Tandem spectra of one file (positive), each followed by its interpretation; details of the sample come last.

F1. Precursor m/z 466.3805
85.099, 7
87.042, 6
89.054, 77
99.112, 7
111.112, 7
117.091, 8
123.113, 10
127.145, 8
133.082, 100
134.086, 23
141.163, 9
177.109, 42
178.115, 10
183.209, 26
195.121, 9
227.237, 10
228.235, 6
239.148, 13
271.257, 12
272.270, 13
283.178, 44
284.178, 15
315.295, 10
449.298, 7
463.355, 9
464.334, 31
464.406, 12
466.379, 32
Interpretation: Low-mass fragments fit 141.163 C10H21+, 87.042 C4H7O2+. Formula: undetermined. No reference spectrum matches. Retention time: 5.1 min.

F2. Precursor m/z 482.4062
85.096, 9
89.055, 29
113.129, 6
125.096, 6 [C8H13O+]
127.143, 5
133.082, 66
134.089, 7
141.163, 5 [C10H21+]
177.110, 25
221.137, 9
227.234, 10 [C15H31O+]
241.188, 5
271.262, 10
283.175, 37 [C12H27O7+]
284.183, 11
421.353, 12 [C23H49O6+ (C2H7NO lost)]
442.342, 5
465.380, 100 [C25H53O7+ (NH3 lost)]
466.335, 5
466.381, 34
466.422, 6
467.383, 6
479.287, 6
479.329, 7
479.407, 6
480.308, 6
480.344, 5
482.403, 48 [C25H56NO7+ precursor]
Interpretation: Best ion formula, uncertain: C25H56NO7+. This spectrum alone may not be enough to confirm it. Retention time: 5.1 min.
Candidates for C25H52O7 [M+NH4]+, with the chance of each: CCCCCCCCCCCCCOCCOCCOCCOCCOCCOCCO 0.18; CCCCCCCCCCCC(C)OCCOCCOCCOCCOCCOCCO (in silico) 0.04; other 0.78

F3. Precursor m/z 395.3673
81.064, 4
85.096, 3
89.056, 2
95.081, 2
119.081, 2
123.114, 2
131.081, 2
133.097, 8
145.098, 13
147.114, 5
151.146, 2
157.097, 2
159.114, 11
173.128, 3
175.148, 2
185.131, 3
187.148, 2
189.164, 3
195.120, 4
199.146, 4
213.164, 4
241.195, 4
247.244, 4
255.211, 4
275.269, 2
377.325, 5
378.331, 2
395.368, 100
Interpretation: Best ion formula, uncertain: C29H47+. Retention time: 5.1 min.

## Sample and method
Organism or sample type: Homo sapiens
Acquired on: maXis
This injection: material: skin; clinical group: healthy
Data set: DrugMetabolism
MassIVE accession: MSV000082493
